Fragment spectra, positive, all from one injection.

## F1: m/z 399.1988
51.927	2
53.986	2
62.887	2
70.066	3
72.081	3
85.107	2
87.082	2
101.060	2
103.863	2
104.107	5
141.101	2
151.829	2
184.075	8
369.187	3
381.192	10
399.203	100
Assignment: By mass alone: 104.107 C5H14NO+, 101.060 C5H9O2+, 72.081 C4H10N+, 70.066 C4H8N+. Possible markers: 104.107 (choline), 70.066 (proline immonium). No confident formula. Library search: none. Retention 135 s.

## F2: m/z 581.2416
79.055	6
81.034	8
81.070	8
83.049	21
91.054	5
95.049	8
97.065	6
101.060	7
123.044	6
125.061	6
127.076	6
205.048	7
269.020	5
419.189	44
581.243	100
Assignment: Mass differences fit C6H10O5 to 419.189. By mass alone: 127.076 C7H11O2+, 101.060 C5H9O2+, 97.065 C6H9O+, 95.049 C6H7O+, 91.054 C7H7+, 83.049 C5H7O+, 81.070 C6H9+, 81.034 C5H5O+, 79.055 C6H7+. No confident formula. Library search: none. Retention 137 s.

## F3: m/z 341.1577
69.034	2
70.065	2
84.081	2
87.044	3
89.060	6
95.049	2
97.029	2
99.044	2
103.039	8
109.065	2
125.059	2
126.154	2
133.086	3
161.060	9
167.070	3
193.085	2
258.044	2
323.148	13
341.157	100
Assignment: Mass differences fit H2O to 323.148. By mass alone: 133.086 C6H13O3+, 109.065 C7H9O+, 103.039 C4H7O3+, 99.044 C5H7O2+, 97.029 C5H5O2+, 95.049 C6H7O+, 89.060 C4H9O2+, 87.044 C4H7O2+, 84.081 C5H10N+, 70.065 C4H8N+, 69.034 C4H5O+. Possible markers: 133.086 (polyethylene glycol unit), 89.060 (polyethylene glycol unit). Formula candidates: C11H26N4O6P+ (91% of fragment height). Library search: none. Retention 138 s.

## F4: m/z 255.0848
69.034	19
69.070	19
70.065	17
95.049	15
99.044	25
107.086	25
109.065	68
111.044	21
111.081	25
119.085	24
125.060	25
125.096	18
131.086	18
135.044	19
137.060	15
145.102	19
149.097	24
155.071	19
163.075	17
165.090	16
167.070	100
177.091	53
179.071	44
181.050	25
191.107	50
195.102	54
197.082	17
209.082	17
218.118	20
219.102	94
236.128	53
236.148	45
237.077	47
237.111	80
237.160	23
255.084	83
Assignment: By mass alone: 155.071 C8H11O3+, 131.086 C10H11+, 125.060 C7H9O2+, 119.085 C9H11+, 111.081 C7H11O+, 111.044 C6H7O2+, 109.065 C7H9O+, 107.086 C8H11+, 99.044 C5H7O2+, 95.049 C6H7O+, 70.065 C4H8N+, 69.070 C5H9+, 69.034 C4H5O+. Possible markers: 70.065 (proline immonium). No confident formula. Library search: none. Retention 139 s.

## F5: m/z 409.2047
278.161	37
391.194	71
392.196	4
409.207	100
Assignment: Mass differences fit H2O to 391.194. Formula candidates: C17H30N4NaO6+ (89% of fragment height). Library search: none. Retention 139 s.

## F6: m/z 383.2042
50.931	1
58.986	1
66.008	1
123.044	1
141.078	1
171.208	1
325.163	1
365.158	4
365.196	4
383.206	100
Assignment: Tentative composition C18H32NaO7+. This scan alone may not settle the call. Retention 139 s.

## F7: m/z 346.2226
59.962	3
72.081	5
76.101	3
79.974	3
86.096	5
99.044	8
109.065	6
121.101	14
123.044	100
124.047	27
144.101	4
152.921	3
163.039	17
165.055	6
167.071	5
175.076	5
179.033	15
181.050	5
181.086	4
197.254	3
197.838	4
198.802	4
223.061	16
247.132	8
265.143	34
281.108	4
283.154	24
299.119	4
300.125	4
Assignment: By mass alone: 123.044 C7H7O2+, 109.065 C7H9O+, 99.044 C5H7O2+. No confident formula. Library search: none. Retention 139 s.

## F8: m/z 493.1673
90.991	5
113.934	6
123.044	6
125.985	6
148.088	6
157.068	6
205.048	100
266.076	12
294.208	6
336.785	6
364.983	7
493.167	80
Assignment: C22H30NaO11+; most likely C22H30O11 as [M+Na]+. No structure assigned. This scan alone may not settle the call. Retention 140 s.
Candidates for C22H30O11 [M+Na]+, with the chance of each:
  COc1cc(C(O)C(CO)Oc2c(OC)cc(C(O)C(O)CO)cc2OC)cc(OC)c1O (in silico), p=16%
  something else, p=84%
Fragment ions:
  123.044: C7H7O2+
  205.048: C9H10NaO4+
  266.076: C11H15NaO6+•
  493.167: precursor

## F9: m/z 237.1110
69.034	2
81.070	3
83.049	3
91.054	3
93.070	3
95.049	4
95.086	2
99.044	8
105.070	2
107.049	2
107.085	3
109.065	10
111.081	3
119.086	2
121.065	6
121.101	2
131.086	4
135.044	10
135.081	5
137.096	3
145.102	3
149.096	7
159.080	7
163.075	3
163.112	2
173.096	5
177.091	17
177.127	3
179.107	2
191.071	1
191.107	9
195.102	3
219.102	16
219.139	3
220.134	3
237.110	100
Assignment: Mass differences fit H2O to 219.102, CH2O2 to 191.107, C2H4O2 to 177.091, CH2O2 + H2O to 173.096. By mass alone: 163.112 C11H15O+, 145.102 C11H13+, 137.096 C9H13O+, 135.081 C9H11O+, 131.086 C10H11+, 121.065 C8H9O+, 119.086 C9H11+, 111.081 C7H11O+, 109.065 C7H9O+, 107.085 C8H11+, 107.049 C7H7O+, 105.070 C8H9+, 99.044 C5H7O2+, 95.086 C7H11+, 95.049 C6H7O+, 93.070 C7H9+, 91.054 C7H7+, 83.049 C5H7O+, 81.070 C6H9+, 69.034 C4H5O+. Possible markers: 91.054 (benzyl or tropylium). No confident formula. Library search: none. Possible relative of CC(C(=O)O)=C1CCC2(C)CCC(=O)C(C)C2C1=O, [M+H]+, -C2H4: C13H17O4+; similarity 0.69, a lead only. Retention 140 s.

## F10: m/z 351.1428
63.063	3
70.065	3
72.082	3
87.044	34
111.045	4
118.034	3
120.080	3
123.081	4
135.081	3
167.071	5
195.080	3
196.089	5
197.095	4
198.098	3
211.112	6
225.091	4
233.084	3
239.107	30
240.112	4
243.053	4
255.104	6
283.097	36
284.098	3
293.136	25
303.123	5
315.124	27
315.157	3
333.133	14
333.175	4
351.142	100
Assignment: Reads as calcium adduct ion (CaC12H27N2O7+). Retention 142 s.

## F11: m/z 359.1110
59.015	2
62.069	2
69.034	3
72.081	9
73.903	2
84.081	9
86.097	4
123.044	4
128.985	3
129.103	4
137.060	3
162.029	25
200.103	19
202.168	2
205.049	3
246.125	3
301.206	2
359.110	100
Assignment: By mass alone: 129.103 C6H13N2O+, 123.044 C7H7O2+, 86.097 C5H12N+, 84.081 C5H10N+, 72.081 C4H10N+, 69.034 C4H5O+. Possible markers: 86.097 (leucine or isoleucine immonium), 84.081 (lysine or pipecolate immonium). No confident formula. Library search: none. Retention 142 s.

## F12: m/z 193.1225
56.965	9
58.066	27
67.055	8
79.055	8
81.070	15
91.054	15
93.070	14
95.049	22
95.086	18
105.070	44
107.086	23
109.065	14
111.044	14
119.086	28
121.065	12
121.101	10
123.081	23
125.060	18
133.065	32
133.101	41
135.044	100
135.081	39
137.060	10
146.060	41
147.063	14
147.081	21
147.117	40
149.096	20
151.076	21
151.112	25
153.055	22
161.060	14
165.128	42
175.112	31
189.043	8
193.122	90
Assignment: Tentatively Jasmonic acid, CCC=CCC1C(=O)CCC1CC(=O)O or a related isomer (C12H18O3, [M+H-H2O]+). Retention 143 s.
Candidates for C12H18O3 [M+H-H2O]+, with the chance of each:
  Jasmonic acid, CCC=CCC1C(=O)CCC1CC(=O)O, p=18%
  something else, p=82%
Fragment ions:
  67.055: C5H7+
  79.055: C6H7+
  81.070: C6H9+
  91.054: C7H7+
  93.070: C7H9+
  95.049: C6H7O+ (loss of C6H10O)
  95.086: C7H11+ (loss of C5H6O2)
  105.070: C8H9+ (loss of C4H8O2)
  107.086: C8H11+ (loss of C4H6O2)
  109.065: C7H9O+ (loss of C5H8O)
  111.044: C6H7O2+ (loss of C6H10)
  119.086: C9H11+ (loss of C3H6O2)
  121.065: C8H9O+ (loss of C4H8O)
  123.081: C8H11O+ (loss of C4H6O)
  125.060: C7H9O2+ (loss of C5H8)
  133.065: C9H9O+ (loss of C3H8O)
  133.101: C10H13+ (loss of C2H4O2)
  135.044: C8H7O2+ (loss of C4H10)
  135.081: C9H11O+ (loss of C3H6O)
  137.060: C8H9O2+ (loss of C4H8)
  147.081: C10H11O+ (loss of C2H6O)
  147.117: C11H15+ (loss of CH2O2)
  149.096: C10H13O+ (loss of C2H4O)
  151.076: C9H11O2+ (loss of C3H6)
  151.112: C10H15O+ (loss of C2H2O)
  165.128: C11H17O+ (loss of CO)
  175.112: C12H15O+ (loss of H2O)
  193.122: precursor

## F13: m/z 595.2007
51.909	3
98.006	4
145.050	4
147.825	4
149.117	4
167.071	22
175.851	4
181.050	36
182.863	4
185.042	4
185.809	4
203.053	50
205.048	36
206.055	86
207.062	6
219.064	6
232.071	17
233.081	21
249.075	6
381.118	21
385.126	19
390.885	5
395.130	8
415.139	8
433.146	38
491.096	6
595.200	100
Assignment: C26H36NaO14+; most likely C26H36O14 as [M+Na]+. No structure assigned. This scan alone may not settle the call. Retention 144 s.
Candidates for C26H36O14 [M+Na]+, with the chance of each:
  COc1cc(CO)cc(OC)c1OC(CO)C(O)c1cc(OC)c(OC2OC(CO)C(O)C(O)C2O)c(OC)c1 (in silico), p=16%
  something else, p=84%
Fragment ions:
  145.050: C6H9O4+
  149.117: C7H17O3+
  167.071: C9H11O3+
  181.050: C9H9O4+
  185.042: C6H10NaO5+
  203.053: C6H12NaO6+
  205.048: C9H10NaO4+
  206.055: C9H11NaO4+•
  219.064: C10H12NaO4+
  232.071: C11H13NaO4+•
  233.081: C13H13O4+
  385.126: C19H22NaO7+
  395.130: C17H24NaO9+
  433.146: C20H26NaO9+
  595.200: precursor

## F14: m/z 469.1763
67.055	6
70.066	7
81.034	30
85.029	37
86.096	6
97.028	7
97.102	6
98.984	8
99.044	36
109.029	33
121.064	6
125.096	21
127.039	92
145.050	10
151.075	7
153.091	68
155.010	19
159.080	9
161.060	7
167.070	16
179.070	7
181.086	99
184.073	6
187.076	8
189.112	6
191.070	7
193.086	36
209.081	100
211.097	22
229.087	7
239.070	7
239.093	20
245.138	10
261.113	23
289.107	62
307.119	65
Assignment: By mass alone: 145.050 C6H9O4+, 127.039 C6H7O3+, 109.029 C6H5O2+, 99.044 C5H7O2+, 97.102 C7H13+, 97.028 C5H5O2+, 86.096 C5H12N+, 85.029 C4H5O2+, 81.034 C5H5O+, 70.066 C4H8N+, 67.055 C5H7+. Formula candidates: C26H30O6P+ (100% of fragment height). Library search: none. Retention 145 s.

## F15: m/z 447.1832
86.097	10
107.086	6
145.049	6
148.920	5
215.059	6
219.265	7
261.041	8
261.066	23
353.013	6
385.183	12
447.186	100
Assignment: By mass alone: 107.086 C8H11+, 86.097 C5H12N+. Possible markers: 86.097 (leucine or isoleucine immonium). No confident formula. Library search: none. Retention 145 s.

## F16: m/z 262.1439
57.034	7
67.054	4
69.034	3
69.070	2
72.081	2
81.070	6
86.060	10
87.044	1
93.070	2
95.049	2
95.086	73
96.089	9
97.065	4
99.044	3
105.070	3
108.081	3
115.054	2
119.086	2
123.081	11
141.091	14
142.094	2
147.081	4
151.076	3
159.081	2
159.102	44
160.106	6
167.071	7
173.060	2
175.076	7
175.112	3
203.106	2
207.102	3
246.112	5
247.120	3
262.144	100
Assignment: C15H20NO3+; most likely C15H19NO3 as [M+H]+. No structure assigned. Retention 146 s.
Fragment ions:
  57.034: C3H5O+
  67.054: C5H7+
  69.034: C4H5O+
  81.070: C6H9+
  86.060: C4H8NO+
  95.086: C7H11+
  97.065: C6H9O+
  99.044: C5H7O2+
  108.081: C7H10N+
  123.081: C8H11O+
  141.091: C8H13O2+
  147.081: C10H11O+
  159.102: C8H15O3+
  167.071: C9H11O3+ (loss of C6H9N)
  175.076: C11H11O2+ (loss of C4H9NO)
  175.112: C12H15O+ (loss of C3H5NO2)
  246.112: C14H16NO3+ (loss of CH4)
  262.144: precursor

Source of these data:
Source: Homo sapiens
Mass spectrometer: Q Exactive
Material: feces
Extract: 90% ethanol
Swab type: S3
Method: C18 RP-UHPLC Q Exactive positive
Study: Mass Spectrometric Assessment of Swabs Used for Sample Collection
Tags: Swab, metabolomics, GNPS, feces
Accession: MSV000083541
